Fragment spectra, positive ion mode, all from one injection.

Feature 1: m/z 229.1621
[57.0705]=10 <C4H9+>
[62.9904]=6 <CH3OS+>
[67.0549]=8 <C5H7+>
[69.0707]=7 <C5H9+>
[77.0060]=15 <C2H5OS+>
[81.0703]=15 <C6H9+>
[83.0858]=13 <C6H11+>
[91.0214]=14 <C3H7OS+>
[93.0704]=7 <C7H9+>
[95.0859]=22 <C7H11+>
[97.1012]=14 <C7H13+>
[105.0371]=15 <C4H9OS+>
[109.1014]=20 <C8H13+>
[123.1170]=24 <C9H15+>
[143.0857]=8
[145.1012]=6
[155.0168]=6
[155.0853]=6
[159.0797]=6
[159.1171]=7
[169.1008]=16
[179.1805]=9 <C13H23+ loss of H2OS>
[183.1167]=17
[187.1124]=14
[201.0912]=8
[201.1270]=8
[211.1119]=15
[229.1620]=100 <C13H25OS+ precursor>
Annotation?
Ion formula probably C13H25OS+. Confidence 0.56. RT = 495 s

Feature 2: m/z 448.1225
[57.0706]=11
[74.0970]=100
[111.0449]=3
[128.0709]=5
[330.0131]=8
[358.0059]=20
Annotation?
Fragments with one fitting formula: 128.0709 C6H10NO2+, 74.0970 C4H12N+. Formula: undetermined. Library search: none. RT = 314 s

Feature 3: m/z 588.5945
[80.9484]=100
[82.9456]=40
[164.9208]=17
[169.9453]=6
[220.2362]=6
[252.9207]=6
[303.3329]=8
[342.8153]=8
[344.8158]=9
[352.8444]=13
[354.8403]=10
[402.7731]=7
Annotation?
Likely inorganic or metal-containing ion. Confidence 0.65. RT = 44 s

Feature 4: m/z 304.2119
[56.0502]=20 <C3H6N+>
[57.0706]=12 <C4H9+>
[59.0498]=5 <C3H7O+>
[74.0606]=6 <C3H8NO+>
[74.0972]=9 <C4H12N+>
[100.0761]=25 <C5H10NO+>
[116.0709]=18 <C5H10NO2+>
[118.0865]=3
[128.0709]=6 <C6H10NO2+>
[160.0970]=70 <C7H14NO3+>
[171.1380]=100 <C10H19O2+>
[178.1077]=7 <C7H16NO4+>
[218.8964]=5
[304.2151]=4 <C15H30NO5+ precursor>
Identity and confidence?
C15H30NO5+; most likely C15H29NO5 as [M+H]+. No structure assigned. Confidence 0.89. RT = 344 s

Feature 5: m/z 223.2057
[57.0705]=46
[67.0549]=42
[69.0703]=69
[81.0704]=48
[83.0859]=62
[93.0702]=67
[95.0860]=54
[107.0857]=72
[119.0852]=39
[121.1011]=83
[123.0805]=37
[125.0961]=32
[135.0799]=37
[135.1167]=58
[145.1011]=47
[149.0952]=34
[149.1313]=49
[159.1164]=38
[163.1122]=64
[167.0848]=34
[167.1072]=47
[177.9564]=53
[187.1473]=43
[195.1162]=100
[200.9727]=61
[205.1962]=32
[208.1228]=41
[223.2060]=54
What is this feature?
Composition C15H27O+; not identified further. RT = 572 s

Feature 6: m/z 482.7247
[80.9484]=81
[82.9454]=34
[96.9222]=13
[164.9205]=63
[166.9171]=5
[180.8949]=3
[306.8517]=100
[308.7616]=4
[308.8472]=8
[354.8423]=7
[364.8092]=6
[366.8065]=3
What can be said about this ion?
Likely inorganic or metal-containing ion. Confidence 0.65. RT = 43 s

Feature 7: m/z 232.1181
[58.0658]=4
[59.0496]=6 <C3H7O+>
[82.0655]=4 <C5H8N+>
[83.0497]=6 <C5H7O+>
[84.0445]=13 <C4H6NO+>
[86.0606]=100 <C4H8NO+>
[87.0443]=4
[98.0603]=8 <C5H8NO+>
[100.0758]=15 <C5H10NO+>
[101.0600]=5 <C5H9O2+>
[104.0707]=5 <C4H10NO2+>
[111.0440]=12 <C6H7O2+>
[126.0549]=11 <C6H8NO2+>
[128.0706]=7 <C6H10NO2+>
[140.0698]=7
[150.0909]=11 <C9H12NO+ loss of CH6O4>
[154.0854]=4
[158.0814]=5 <C7H12NO3+ loss of C3H6O2>
[162.0531]=4
[166.9949]=4
[174.1276]=9
[178.0851]=10
[186.1127]=8 <C9H16NO3+ loss of CH2O2>
[197.1359]=5
[204.1044]=4
[204.1384]=7
[214.1600]=6
[219.0183]=10
Identity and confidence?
C10H18NO5+; most likely C10H17NO5 as [M+H]+. No structure assigned. Confidence 0.82. RT = 113 s

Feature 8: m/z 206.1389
[70.0658]=8 <C4H8N+>
[73.0654]=10 <C4H9O+>
[74.0607]=57 <C3H8NO+>
[80.9483]=7
[84.0448]=9 <C4H6NO+>
[84.0813]=23 <C5H10N+>
[85.0289]=13 <C4H5O2+>
[86.0605]=9 <C4H8NO+>
[87.0449]=7 <C4H7O2+>
[88.0762]=43 <C4H10NO+>
[98.0605]=100 <C5H8NO+>
[100.0761]=15 <C5H10NO+>
[101.0259]=6
[101.0601]=17 <C5H9O2+>
[101.0838]=8
[112.0760]=22 <C6H10NO+ loss of C3H10O3>
[113.0599]=12 <C6H9O2+ loss of C3H11NO2>
[114.0914]=9 <C6H12NO+ loss of C3H8O3>
[116.0533]=11
[116.0708]=48 <C5H10NO2+ loss of C4H10O2>
[118.0863]=32 <C5H12NO2+ loss of C4H8O2>
[132.1020]=36 <C6H14NO2+ loss of C3H6O2>
[142.0864]=50 <C7H12NO2+ loss of C2H8O2>
[156.1019]=7 <C8H14NO2+ loss of CH6O2>
[174.1124]=82 <C8H16NO3+ loss of CH4O>
[188.1071]=8
[200.9892]=8
[206.1375]=57 <C9H20NO4+ precursor>
Which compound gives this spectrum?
C9H20NO4+; most likely C9H19NO4 as [M+H]+. No structure assigned. Confidence 0.77. RT = 45 s.
Structure candidates for C9H19NO4 [M+H]+, most likely first: 4-(dimethylamino)-2-methoxy-6-methyloxane-3,5-diol, COC1OC(C)C(O)C(N(C)C)C1O: 0.18; other: 0.82

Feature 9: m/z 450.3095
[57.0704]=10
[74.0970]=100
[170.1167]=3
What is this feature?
Fragments with one fitting formula: 74.0970 C4H12N+, 57.0704 C4H9+. Formula: undetermined. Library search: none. RT = 453 s

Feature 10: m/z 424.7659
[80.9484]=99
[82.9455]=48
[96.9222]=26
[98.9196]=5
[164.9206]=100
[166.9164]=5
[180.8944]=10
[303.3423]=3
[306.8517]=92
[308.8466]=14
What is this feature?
Likely inorganic or metal-containing ion. Confidence 0.65. RT = 43 s

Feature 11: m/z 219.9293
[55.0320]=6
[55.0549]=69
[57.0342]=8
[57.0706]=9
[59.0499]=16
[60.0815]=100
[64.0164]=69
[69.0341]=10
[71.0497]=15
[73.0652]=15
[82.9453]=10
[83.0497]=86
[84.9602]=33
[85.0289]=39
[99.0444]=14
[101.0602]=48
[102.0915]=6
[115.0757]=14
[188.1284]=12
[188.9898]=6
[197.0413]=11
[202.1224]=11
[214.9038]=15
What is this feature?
Formula: undetermined. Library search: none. RT = 43 s

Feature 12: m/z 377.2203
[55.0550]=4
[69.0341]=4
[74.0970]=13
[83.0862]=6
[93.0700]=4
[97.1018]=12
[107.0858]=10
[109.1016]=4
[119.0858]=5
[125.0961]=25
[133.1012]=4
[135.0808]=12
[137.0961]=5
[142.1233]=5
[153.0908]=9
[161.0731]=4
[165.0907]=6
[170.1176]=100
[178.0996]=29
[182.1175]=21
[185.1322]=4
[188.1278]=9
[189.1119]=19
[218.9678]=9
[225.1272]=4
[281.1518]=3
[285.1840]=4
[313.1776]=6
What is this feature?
Fragments with one fitting formula: 170.1176 C9H16NO2+, 142.1233 C8H16NO+, 135.0808 C9H11O+, 125.0961 C8H13O+, 119.0858 C9H11+, 107.0858 C8H11+, 97.1018 C7H13+, 83.0862 C6H11+, 74.0970 C4H12N+. Ranked ion formulas (unconfirmed): C17H34N2O5P+ (score 0.23, explains 68%). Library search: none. RT = 452 s

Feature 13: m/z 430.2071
[57.0706]=8 <C4H9+>
[74.0970]=100
[87.0444]=11 <C4H7O2+>
[217.8240]=10
[349.1292]=5 <C18H21O7+ loss of C2H11NO2>
[377.1211]=4
[395.1324]=4
Annotation?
Ion formula probably C20H32NO9+. This spectrum alone may not be enough to confirm it. Confidence 0.79. RT = 229 s

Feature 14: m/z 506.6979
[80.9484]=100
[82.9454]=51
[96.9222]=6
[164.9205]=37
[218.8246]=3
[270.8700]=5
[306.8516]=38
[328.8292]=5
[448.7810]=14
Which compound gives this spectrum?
Likely inorganic or metal-containing ion. Confidence 0.65. RT = 41 s

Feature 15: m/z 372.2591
[57.0706]=9 <C4H9+>
[74.0970]=100
[89.0603]=81 <C4H9O2+>
[96.0813]=3
[110.0607]=5
[114.0920]=6
[124.0756]=4
[133.0862]=55 <C6H13O3+>
[140.8495]=4
[150.0549]=5 <C8H8NO2+>
[161.0975]=3
[164.1435]=5 <C11H18N+>
[177.1124]=9 <C8H17O4+>
[185.0956]=3
[190.0868]=5
[201.0922]=4
[245.0821]=4
[245.1186]=3
[273.1124]=4
[276.0902]=3
[291.1225]=4
[308.1127]=4
[309.0965]=4
[319.0816]=4
[319.1201]=4
[327.2020]=9 <C14H31O8+ loss of C2H7N>
[337.0909]=6
[354.1161]=4
Identity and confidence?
Ion formula probably C16H38NO8+. Confidence 0.64. RT = 150 s

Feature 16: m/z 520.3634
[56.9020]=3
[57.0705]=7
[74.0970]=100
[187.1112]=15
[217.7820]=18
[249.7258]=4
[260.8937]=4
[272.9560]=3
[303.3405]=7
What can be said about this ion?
Fragments with one fitting formula: 74.0970 C4H12N+, 57.0705 C4H9+. Formula: undetermined. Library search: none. RT = 585 s

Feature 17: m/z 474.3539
[57.0707]=9 <C4H9+>
[74.0970]=100 <C4H12N+>
[153.0908]=5 <C9H13O2+>
[170.1176]=31 <C9H16NO2+>
[188.1281]=4
[202.1436]=10 <C10H20NO3+>
[203.1278]=7 <C10H19O4+>
[218.2517]=9
Best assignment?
Ion formula probably C24H48N3O6+. This ion alone may not settle the call. Confidence 0.82. RT = 404 s

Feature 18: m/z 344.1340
[65.9701]=7
[74.0970]=100 <C4H12N+>
[89.0605]=11 <C4H9O2+>
[93.0708]=7 <C7H9+>
[95.0497]=7 <C6H7O+>
[126.0918]=7 <C7H12NO+>
[136.0759]=6 <C8H10NO+>
[156.0652]=9 <C7H10NO3+>
[159.0805]=11 <C11H11O+>
[163.0750]=9 <C10H11O2+>
[184.1213]=7
[192.1024]=8 <C11H14NO2+>
[193.0871]=7 <C11H13O3+>
[200.1286]=15 <C10H18NO3+>
[203.9609]=7
[217.0851]=7
[217.7458]=22
[220.0645]=7
[227.1086]=6
[234.1146]=7
[235.0960]=11
[245.0819]=6 <C14H13O4+ loss of CH9NO4>
[253.1080]=8 <C13H17O5+ loss of C2H5NO3>
[263.0933]=8
[300.2305]=7
[303.3177]=8
[309.0963]=15
[326.1185]=9
Annotation?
Ion formula probably C15H22NO8+. This ion alone may not settle the call. Confidence 0.88. RT = 181 s

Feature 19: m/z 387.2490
[74.0971]=13 <C4H12N+>
[81.0704]=5 <C6H9+>
[83.0860]=4 <C6H11+>
[93.0704]=5 <C7H9+>
[95.0861]=5 <C7H11+>
[97.1016]=6 <C7H13+>
[105.0700]=4 <C8H9+>
[107.0856]=9 <C8H11+>
[109.0650]=4 <C7H9O+>
[119.0859]=7 <C9H11+>
[125.0960]=14 <C8H13O+>
[135.0802]=11 <C9H11O+>
[142.1230]=6 <C8H16NO+>
[145.1014]=4 <C11H13+>
[152.1073]=6 <C9H14NO+>
[153.0912]=10 <C9H13O2+>
[157.1014]=6 <C12H13+>
[170.1177]=100 <C9H16NO2+>
[173.0962]=4
[182.1170]=11
[188.1284]=9 <C9H18NO3+>
[189.1120]=12 <C9H17O4+>
[197.1333]=4
[227.1074]=4
[281.1189]=4
[295.1337]=5
[323.1653]=5
[341.1762]=6
What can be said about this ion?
Ion formula probably C19H35N2O6+. This ion alone may not settle the call. Confidence 0.69. RT = 333 s

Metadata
Source given for the study: environmental samples
MS platform: Q Exactive HF
Preparation in this study: Seawater DOM solid-phase extracted on PPL cartridges; LC-MS/MS in positive mode on a Q Exactive HF.
Run details: extract: PPL solid-phase extraction; material: seawater dissolved organic matter; setting: incubation experiment E2; method: LC-MS/MS positive mode, Q Exactive HF
Dataset: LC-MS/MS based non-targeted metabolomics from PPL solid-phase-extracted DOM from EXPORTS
Tags: DOM, LC-MS/MS
MassIVE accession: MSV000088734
